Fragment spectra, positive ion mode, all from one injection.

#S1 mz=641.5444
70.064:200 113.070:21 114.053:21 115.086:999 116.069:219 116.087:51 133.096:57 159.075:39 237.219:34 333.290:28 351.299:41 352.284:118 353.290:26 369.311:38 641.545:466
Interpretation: Ion C37H73N2O6+, likely [M+H]+ of C37H72N2O6; structure open. Class: Carboxylic acids and derivatives. (p = 0.84). Eluted at 20.1 min.
Fragment ions: 70.064 C4H8N+; 115.086 C5H11N2O+; 116.069 C5H10NO2+; 133.096 C5H13N2O2+; 352.284 C21H38NO3+; 641.545 C37H73N2O6+ precursor

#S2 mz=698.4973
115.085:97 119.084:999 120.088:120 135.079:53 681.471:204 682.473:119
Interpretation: Ion C42H68NO7+, likely [M+NH4]+ of C42H64O7; structure open. (p = 0.72). Eluted at 20.1 min.
Candidates for C42H64O7 [M+NH4]+, with the chance of each: 0.33 CCCCCCCCCCCCCCCCCC(=O)OCC(O)C1OC(c2ccc(C)c(C)c2)OC2COC(c3ccc(C)c(C)c3)OC21; 0.67 other
Fragment ions: 119.084 C9H11+; 135.079 C9H11O+; 681.471 C42H65O7+ (NH3 lost)

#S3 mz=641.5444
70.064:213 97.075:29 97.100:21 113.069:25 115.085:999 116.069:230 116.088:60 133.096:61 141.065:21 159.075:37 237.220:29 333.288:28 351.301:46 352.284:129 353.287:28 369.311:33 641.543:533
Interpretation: Ion C37H73N2O6+, likely [M+H]+ of C37H72N2O6; structure open. Class: Carboxylic acids and derivatives. (p = 0.84). Eluted at 20.1 min.
Fragment ions: 70.064 C4H8N+; 115.085 C5H11N2O+; 116.069 C5H10NO2+; 133.096 C5H13N2O2+; 352.284 C21H38NO3+; 641.543 C37H73N2O6+ precursor

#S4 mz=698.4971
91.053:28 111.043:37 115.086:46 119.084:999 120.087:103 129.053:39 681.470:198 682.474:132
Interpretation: Ion C42H68NO7+, likely [M+NH4]+ of C42H64O7; structure open. (p = 0.72). Eluted at 20.1 min.
Candidates for C42H64O7 [M+NH4]+, with the chance of each: 0.33 CCCCCCCCCCCCCCCCCC(=O)OCC(O)C1OC(c2ccc(C)c(C)c2)OC2COC(c3ccc(C)c(C)c3)OC21; 0.67 other
Fragment ions: 119.084 C9H11+; 681.470 C42H65O7+ (NH3 lost)

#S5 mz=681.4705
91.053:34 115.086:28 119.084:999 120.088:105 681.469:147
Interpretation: Tentative composition C42H65O7+. This ion alone may not settle the call. (p = 0.71). Eluted at 20.1 min.
Fragment ions: 119.084 C9H11+; 681.469 C42H65O7+ precursor

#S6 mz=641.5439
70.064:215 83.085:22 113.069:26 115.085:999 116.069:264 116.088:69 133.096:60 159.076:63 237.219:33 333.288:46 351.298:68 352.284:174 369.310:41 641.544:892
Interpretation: Ion C37H73N2O6+, likely [M+H]+ of C37H72N2O6; structure open. Class: Carboxylic acids and derivatives. (p = 0.84). Eluted at 20.1 min.
Fragment ions: 70.064 C4H8N+; 115.085 C5H11N2O+; 116.069 C5H10NO2+; 133.096 C5H13N2O2+; 159.076 C6H11N2O3+; 333.288 C21H37N2O+; 351.298 C21H39N2O2+; 352.284 C21H38NO3+; 369.310 C21H41N2O3+; 641.544 C37H73N2O6+ precursor

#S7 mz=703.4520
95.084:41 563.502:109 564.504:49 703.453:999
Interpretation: Tentative composition C42H64NaO7+. This ion alone may not settle the call. Eluted at 20.1 min.

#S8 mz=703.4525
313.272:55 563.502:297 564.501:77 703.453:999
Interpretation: Tentative composition C42H64NaO7+. This ion alone may not settle the call. Eluted at 20.2 min.

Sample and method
Organism or sample type: Burkholderia
MS platform: impact
Medium: LB
Time: 48 h
Extract: ethyl acetate
Project: Burkholderia trimethoprim LB
